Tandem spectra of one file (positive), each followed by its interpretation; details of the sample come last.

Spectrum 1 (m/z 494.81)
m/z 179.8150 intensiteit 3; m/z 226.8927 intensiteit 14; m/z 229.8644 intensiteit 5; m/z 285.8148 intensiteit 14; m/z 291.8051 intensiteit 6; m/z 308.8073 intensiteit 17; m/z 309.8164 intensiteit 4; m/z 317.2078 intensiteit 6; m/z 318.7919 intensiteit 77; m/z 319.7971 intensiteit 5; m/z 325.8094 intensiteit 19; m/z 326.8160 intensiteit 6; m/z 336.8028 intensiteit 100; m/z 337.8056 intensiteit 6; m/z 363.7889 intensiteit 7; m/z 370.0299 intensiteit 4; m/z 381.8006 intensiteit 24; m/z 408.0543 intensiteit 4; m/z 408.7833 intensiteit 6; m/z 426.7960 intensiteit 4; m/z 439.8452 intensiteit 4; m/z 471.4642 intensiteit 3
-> Reads as inorganic or metal-containing ion. Confidence 0.80. Retention time: 618 s.

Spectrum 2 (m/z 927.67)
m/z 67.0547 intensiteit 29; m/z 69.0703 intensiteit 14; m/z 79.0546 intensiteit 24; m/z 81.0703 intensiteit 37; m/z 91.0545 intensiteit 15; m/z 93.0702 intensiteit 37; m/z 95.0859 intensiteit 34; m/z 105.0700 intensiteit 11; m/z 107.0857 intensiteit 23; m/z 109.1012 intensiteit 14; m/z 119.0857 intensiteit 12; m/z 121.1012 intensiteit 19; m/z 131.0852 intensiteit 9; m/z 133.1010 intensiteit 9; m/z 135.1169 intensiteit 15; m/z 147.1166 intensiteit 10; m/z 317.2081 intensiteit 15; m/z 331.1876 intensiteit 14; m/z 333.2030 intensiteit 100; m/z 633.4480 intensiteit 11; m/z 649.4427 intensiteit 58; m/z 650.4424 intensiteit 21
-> Fragments with one fitting formula: 131.0852 C10H11+, 119.0857 C9H11+, 109.1012 C8H13+, 107.0857 C8H11+, 105.0700 C8H9+, 95.0859 C7H11+, 93.0702 C7H9+, 91.0545 C7H7+, 81.0703 C6H9+, 79.0546 C6H7+, 69.0703 C5H9+, 67.0547 C5H7+. No confident formula. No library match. Retention time: 618 s.

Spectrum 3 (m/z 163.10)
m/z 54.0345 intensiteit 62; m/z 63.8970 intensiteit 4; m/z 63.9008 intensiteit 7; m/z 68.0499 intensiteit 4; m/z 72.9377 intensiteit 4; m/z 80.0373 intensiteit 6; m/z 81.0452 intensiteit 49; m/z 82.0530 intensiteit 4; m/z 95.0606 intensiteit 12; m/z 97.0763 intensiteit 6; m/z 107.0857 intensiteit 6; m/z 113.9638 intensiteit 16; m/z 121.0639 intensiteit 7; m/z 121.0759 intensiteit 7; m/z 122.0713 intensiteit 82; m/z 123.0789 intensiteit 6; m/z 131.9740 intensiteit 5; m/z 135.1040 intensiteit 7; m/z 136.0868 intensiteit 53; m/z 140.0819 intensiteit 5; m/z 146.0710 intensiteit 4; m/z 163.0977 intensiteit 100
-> Fragments with one fitting formula: 107.0857 C8H11+, 95.0606 C5H7N2+, 81.0452 C4H5N2+, 68.0499 C4H6N+, 54.0345 C3H4N+. No confident formula. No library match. Retention time: 620 s.

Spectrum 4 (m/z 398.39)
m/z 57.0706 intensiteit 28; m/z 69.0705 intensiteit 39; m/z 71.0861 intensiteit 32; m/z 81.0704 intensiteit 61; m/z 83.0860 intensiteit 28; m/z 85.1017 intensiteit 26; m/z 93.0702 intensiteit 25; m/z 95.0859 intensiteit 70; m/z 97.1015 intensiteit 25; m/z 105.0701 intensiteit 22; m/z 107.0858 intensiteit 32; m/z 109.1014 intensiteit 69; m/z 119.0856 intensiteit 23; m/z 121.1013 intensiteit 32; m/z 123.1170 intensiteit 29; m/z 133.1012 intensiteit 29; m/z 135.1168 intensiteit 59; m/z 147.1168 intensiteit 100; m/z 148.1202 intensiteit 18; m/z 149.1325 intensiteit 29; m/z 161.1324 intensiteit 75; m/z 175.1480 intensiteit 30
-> Fragments with one fitting formula: 161.1324 C12H17+, 149.1325 C11H17+, 119.0856 C9H11+, 109.1014 C8H13+, 107.0858 C8H11+, 105.0701 C8H9+, 97.1015 C7H13+, 95.0859 C7H11+, 93.0702 C7H9+, 85.1017 C6H13+, 83.0860 C6H11+, 81.0704 C6H9+, 71.0861 C5H11+, 69.0705 C5H9+. No confident formula. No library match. Retention time: 620 s.

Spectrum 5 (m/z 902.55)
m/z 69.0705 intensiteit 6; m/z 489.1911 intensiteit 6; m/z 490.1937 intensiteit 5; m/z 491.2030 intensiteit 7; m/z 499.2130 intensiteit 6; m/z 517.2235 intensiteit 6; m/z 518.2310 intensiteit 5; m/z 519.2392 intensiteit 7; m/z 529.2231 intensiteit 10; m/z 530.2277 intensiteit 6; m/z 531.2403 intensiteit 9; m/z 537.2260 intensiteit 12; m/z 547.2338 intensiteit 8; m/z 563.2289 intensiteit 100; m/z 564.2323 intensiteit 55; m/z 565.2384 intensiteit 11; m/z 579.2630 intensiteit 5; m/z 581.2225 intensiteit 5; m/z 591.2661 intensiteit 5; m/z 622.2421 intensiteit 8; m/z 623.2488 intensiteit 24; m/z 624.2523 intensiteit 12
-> [M+H]+ of C55H72N4O7; a weak lead is C=Cc1c(C)c2cc3nc(c4c5[nH]c(cc6nc(cc1[nH]2)C(C=O)=C6CC)c(C)c5C(=O)C4(O)C(=O)OC)C(CCC(=O)OCC=C(C)CCCC(C)CCCC(C)CCCC(C)C)C3C or something close to it. The selected precursor is its M+1 isotope peak. Confidence 0.57. Retention time: 620 s.

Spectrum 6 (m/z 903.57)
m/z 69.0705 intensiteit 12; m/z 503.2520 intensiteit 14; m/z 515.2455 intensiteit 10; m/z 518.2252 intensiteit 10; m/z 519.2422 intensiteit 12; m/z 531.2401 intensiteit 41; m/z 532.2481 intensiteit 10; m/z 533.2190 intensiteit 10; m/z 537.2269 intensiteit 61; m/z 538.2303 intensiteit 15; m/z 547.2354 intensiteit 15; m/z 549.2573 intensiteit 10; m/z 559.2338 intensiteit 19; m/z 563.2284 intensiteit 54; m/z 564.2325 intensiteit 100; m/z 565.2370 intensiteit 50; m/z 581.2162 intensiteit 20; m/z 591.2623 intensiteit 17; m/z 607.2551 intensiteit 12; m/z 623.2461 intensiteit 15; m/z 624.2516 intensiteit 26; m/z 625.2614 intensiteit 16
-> Fragments with one fitting formula: 69.0705 C5H9+. No confident formula. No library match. Retention time: 620 s.

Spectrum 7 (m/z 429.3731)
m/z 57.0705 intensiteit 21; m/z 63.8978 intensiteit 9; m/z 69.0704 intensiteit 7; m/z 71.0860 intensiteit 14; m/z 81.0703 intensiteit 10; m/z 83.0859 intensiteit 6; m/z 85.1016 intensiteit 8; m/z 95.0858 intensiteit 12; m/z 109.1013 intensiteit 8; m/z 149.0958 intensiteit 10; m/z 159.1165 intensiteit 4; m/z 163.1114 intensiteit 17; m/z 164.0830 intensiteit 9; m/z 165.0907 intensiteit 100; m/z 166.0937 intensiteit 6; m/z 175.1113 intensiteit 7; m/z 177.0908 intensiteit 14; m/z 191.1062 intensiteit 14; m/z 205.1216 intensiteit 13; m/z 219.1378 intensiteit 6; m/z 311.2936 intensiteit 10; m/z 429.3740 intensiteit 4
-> Fragments with one fitting formula: 109.1013 C8H13+, 95.0858 C7H11+, 85.1016 C6H13+, 83.0859 C6H11+, 81.0703 C6H9+, 71.0860 C5H11+, 69.0704 C5H9+, 57.0705 C4H9+. No confident formula. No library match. Retention time: 621 s.

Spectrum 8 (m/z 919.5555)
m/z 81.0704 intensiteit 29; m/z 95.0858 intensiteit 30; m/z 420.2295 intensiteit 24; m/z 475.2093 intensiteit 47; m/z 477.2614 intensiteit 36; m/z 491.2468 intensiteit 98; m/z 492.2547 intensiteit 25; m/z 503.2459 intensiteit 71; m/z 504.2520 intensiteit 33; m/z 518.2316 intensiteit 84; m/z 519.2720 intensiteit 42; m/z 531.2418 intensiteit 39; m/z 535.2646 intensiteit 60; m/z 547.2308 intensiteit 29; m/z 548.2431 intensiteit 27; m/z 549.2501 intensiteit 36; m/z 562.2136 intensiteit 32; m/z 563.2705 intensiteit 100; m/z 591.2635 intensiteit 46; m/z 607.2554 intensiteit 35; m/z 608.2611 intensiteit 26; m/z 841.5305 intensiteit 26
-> Fragments with one fitting formula: 95.0858 C7H11+, 81.0704 C6H9+. No confident formula. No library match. Retention time: 622 s.

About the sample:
Species: Euphorbiaceae
MS platform: Q-Exactive Plus
Preparation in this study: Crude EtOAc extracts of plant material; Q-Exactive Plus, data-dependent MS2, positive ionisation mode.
Sample metadata: material: plant crude extract; method: Q-Exactive Plus, ddMS2, positive mode; extract: ethyl acetate; setting: New Caledonia
Project: New Caledonian Euphorbiaceae part1
Keywords: euphorbiaceae, new-caledonia
